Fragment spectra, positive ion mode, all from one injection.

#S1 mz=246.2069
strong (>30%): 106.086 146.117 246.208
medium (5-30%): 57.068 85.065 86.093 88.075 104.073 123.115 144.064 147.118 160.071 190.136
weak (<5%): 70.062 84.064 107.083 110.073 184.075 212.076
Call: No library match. Formula candidates: C13H28NO3+, score 0.54. If C13H28NO3+: fragment formulas: 146.117 C7H16NO2+, 106.086 C4H12NO2+, 88.075 C4H10NO+, 85.065 C5H9O+. Retention 5.8 min.

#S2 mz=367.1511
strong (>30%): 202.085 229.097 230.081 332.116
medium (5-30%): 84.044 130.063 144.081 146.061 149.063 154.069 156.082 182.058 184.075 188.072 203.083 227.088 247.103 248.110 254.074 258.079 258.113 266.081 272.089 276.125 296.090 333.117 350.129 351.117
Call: Tentative composition C17H23N2O7+. This spectrum alone may not be enough to confirm it. Estimated probability 0.57. Retention 5.8 min.
Chance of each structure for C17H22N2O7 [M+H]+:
- Tryptophan 2-C-mannoside, NC(Cc1c(C2OC(CO)C(O)C(O)C2O)[nH]c2ccccc12)C(=O)O (0.29)
- 1-beta-D-Glucopyranosyl-L-tryptophan, NC(Cc1cn(C2OC(CO)C(O)C(O)C2O)c2ccccc12)C(=O)O (0.09)
- not listed (0.62)
Peaks:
- 84.044 = C4H6NO+
- 144.081 = C10H10N+
- 182.058 = C9H10O4+•
- 184.075 = C12H10NO+
- 227.088 = C6H15N2O7+
- 229.097 = C13H13N2O2+
- 230.081 = C13H12NO3+
- 258.113 = C15H16NO3+
- 266.081 = C16H12NO3+
- 272.089 = C12H16O7+•
- 296.090 = C14H16O7+•

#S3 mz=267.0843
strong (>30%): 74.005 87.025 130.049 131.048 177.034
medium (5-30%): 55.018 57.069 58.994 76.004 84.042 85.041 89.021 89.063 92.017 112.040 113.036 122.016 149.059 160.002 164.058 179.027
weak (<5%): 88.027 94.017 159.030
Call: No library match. No formula scored well. By mass alone: 130.049 C5H8NO3+, 57.069 C4H9+, 55.018 C3H3O+. Retention 9.3 min.

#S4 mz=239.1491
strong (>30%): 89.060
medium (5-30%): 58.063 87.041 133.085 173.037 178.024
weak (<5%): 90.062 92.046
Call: Tentatively pentaethylene glycol, OCCOCCOCCOCCOCCO (C10H22O6, [M+H]+). A better scan would help confirm this. Estimated probability 0.64. Retention 7.3 min.
Chance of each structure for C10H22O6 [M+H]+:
- pentaethylene glycol, OCCOCCOCCOCCOCCO (0.64)
- not listed (0.36)
Peaks:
- 89.060 = C4H9O2+
- 133.085 = C6H13O3+

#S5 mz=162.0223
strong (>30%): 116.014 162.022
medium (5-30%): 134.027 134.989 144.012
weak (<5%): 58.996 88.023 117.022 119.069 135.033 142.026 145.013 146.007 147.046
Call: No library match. No formula scored well. Losses from the precursor: H2O to 144.012, CO to 134.027. Retention 4.5 min.

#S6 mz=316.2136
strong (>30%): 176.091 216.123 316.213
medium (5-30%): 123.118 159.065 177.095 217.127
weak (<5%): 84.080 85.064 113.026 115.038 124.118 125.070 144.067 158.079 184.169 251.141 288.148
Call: Tentative composition C16H30NO5+. This spectrum alone may not be enough to confirm it. Estimated probability 0.55. Retention 7.6 min.
Chance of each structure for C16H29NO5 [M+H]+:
- COC(=O)CCC(=O)OCCN1C(C)(C)CC(O)CC1(C)C (0.31)
- not listed (0.69)
Peaks:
- 85.064 = C5H9O+
- 159.065 = C7H11O4+
- 176.091 = C7H14NO4+
- 216.123 = C10H18NO4+
- 316.213 = precursor

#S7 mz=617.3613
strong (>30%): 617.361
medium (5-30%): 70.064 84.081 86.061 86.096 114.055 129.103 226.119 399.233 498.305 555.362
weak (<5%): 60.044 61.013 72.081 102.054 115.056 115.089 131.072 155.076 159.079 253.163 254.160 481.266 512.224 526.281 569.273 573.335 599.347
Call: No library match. No formula scored well. Losses from the precursor: H2O to 599.347. By mass alone: 129.103 C6H13N2O+, 114.055 C5H8NO2+, 86.096 C5H12N+, 86.061 C4H8NO+, 84.081 C5H10N+, 72.081 C4H10N+, 60.044 C2H6NO+. Commonly read as 86.096 (leucine or isoleucine immonium), 84.081 (lysine or pipecolate immonium), though other structures fit. Retention 8.4 min.

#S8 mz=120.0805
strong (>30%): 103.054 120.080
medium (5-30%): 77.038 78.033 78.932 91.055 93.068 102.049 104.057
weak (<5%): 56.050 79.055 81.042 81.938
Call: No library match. No formula scored well. Losses from the precursor: NH3 to 103.054, HCN to 93.068, C3H6 to 78.033. By mass alone: 103.054 C8H7+, 77.038 C6H5+. Retention 5.6 min.

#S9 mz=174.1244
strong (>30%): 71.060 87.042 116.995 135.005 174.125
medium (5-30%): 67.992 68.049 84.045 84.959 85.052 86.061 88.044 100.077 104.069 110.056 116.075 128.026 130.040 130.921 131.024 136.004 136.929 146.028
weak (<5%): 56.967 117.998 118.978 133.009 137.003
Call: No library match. No formula scored well. By mass alone: 84.045 C4H6NO+, 71.060 C3H7N2+, 68.049 C4H6N+. Commonly read as 84.045 (glutamate or glutamine fragment), though other structures fit. Retention 3.2 min.

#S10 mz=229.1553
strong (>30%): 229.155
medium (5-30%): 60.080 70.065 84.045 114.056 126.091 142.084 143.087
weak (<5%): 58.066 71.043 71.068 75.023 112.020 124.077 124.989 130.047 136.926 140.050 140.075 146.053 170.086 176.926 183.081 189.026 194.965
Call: Tentative composition C11H21N2O3+. This spectrum alone may not be enough to confirm it. Estimated probability 0.84. Retention 3.1 min.
Chance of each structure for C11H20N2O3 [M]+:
- Tmap, CC(C(=O)N1CCCC1C(=O)[O-])[N+](C)(C)C (0.49)
- not listed (0.51)
Peaks:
- 58.066 = C3H8N+
- 60.080 = C3H10N+
- 70.065 = C4H8N+
- 84.045 = C4H6NO+
- 114.056 = C5H8NO2+
- 126.091 = C7H12NO+
- 229.155 = precursor

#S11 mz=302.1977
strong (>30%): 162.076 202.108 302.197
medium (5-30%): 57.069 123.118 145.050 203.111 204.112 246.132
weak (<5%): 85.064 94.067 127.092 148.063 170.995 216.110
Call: Tentative composition C15H28NO5+. This spectrum alone may not be enough to confirm it. Estimated probability 0.73. Retention 6.5 min.
Peaks:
- 57.069 = C4H9+
- 85.064 = C5H9O+
- 145.050 = C6H9O4+
- 162.076 = C6H12NO4+
- 202.108 = C9H16NO4+
- 302.197 = precursor

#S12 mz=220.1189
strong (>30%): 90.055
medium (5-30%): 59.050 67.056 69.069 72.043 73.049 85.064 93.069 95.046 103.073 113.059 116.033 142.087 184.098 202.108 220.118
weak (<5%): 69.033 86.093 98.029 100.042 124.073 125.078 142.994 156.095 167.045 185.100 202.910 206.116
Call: Tentatively pantothenic acid, CC(C)(CO)C(O)C(=O)NCCC(=O)O (C9H17NO5, [M+H]+). This spectrum alone may not be enough to confirm it. Estimated probability 0.51. Retention 6.5 min.
Chance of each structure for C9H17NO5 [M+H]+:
- pantothenic acid, CC(C)(CO)C(O)C(=O)NCCC(=O)O (0.51)
- not listed (0.49)
Peaks:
- 59.050 = C3H7O+
- 90.055 = C3H8NO2+
- 93.069 = C7H9+
- 113.059 = C6H9O2+
- 116.033 = C4H6NO3+
- 184.098 = C9H14NO3+ (2 H2O lost)
- 202.108 = C9H16NO4+ (H2O lost)
- 220.118 = precursor

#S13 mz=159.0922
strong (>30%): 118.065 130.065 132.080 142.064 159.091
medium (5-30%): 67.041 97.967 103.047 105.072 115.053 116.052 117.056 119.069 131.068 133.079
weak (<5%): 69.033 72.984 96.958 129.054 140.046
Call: Composition C10H11N2+; not identified further. A better scan would help confirm this. Estimated probability 0.98. Retention 7.3 min.
Peaks:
- 115.053 = C9H7+ (CH4N2 lost)
- 118.065 = C8H8N+ (C2H3N lost)
- 130.065 = C9H8N+ (CH3N lost)
- 132.080 = C9H10N+ (HCN lost)
- 142.064 = C10H8N+ (NH3 lost)
- 159.091 = precursor

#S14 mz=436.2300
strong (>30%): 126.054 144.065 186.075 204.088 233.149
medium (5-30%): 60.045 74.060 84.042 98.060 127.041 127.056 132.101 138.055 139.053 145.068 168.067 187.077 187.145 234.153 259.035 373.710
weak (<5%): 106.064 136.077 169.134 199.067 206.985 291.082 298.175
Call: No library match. No formula scored well. Losses from the precursor: C8H13NO5 to 233.149. By mass alone: 144.065 C6H10NO3+, 98.060 C5H8NO+, 74.060 C3H8NO+, 60.045 C2H6NO+. Retention 6.9 min.

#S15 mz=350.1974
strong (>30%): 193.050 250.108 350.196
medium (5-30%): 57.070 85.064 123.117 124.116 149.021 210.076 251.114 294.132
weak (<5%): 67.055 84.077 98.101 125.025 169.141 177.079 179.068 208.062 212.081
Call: C19H28NO5+; most likely C19H27NO5 as [M+H]+. No structure assigned. Estimated probability 0.81. Retention 8.5 min.
Peaks:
- 57.070 = C4H9+
- 67.055 = C5H7+
- 85.064 = C5H9O+
- 123.117 = C9H15+
- 193.050 = C10H9O4+
- 210.076 = C10H12NO4+
- 250.108 = C13H16NO4+
- 350.196 = precursor

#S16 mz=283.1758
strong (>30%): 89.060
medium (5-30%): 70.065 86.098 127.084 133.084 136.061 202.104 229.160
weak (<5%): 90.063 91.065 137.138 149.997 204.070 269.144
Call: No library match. No formula scored well. By mass alone: 89.060 C4H9O2+, 70.065 C4H8N+. Commonly read as 89.060 (polyethylene glycol unit), 70.065 (proline immonium), though other structures fit. Retention 7.7 min.

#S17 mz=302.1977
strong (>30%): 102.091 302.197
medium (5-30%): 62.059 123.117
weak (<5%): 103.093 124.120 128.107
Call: Tentatively CC1(C)CC(OC(=O)CCC(=O)O)CC(C)(C)N1CCO (C15H27NO5, [M+H]+). Estimated probability 0.65. Retention 7.0 min.
Chance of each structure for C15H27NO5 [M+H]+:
- CC1(C)CC(OC(=O)CCC(=O)O)CC(C)(C)N1CCO (0.65)
- CC1(C)CC(O)CC(C)(C)N1CCOC(=O)CCC(=O)O (0.05)
- CCON1C(C)(C)CC(OC(=O)CCC(=O)O)CC1(C)C (0.04)
- CC(O)N1C(C)(C)CC(OC(=O)CCC(=O)O)CC1(C)C (0.03)
- not listed (0.23)
Peaks:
- 102.091 = C5H12NO+
- 123.117 = C9H15+
- 302.197 = precursor

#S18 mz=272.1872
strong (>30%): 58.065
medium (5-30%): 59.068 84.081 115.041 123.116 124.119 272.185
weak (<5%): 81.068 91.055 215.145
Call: Tentative composition C14H26NO4+. This spectrum alone may not be enough to confirm it. Estimated probability 0.65. Retention 8.4 min.
Peaks:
- 123.116 = C9H15+
- 272.185 = precursor

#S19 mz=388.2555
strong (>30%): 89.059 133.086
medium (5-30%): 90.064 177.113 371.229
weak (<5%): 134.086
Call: Likely Octaethylene glycol, OCCOCCOCCOCCOCCOCCOCCOCCO (C16H34O9, [M+NH4]+). Class: Organooxygen compounds. Estimated probability 0.77. Retention 8.4 min.
Chance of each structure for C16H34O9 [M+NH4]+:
- Octaethylene glycol, OCCOCCOCCOCCOCCOCCOCCOCCO (0.77)
- not listed (0.23)
Peaks:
- 89.059 = C4H9O2+
- 133.086 = C6H13O3+
- 177.113 = C8H17O4+

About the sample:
Sample origin: Homo sapiens
MS platform: 6545 Q-TOF LC/MS
Sample metadata: treatment: DRB18; dose: 10 uM; material: lung cancer cell lysate; time: 48 hours; strain: A549
Title: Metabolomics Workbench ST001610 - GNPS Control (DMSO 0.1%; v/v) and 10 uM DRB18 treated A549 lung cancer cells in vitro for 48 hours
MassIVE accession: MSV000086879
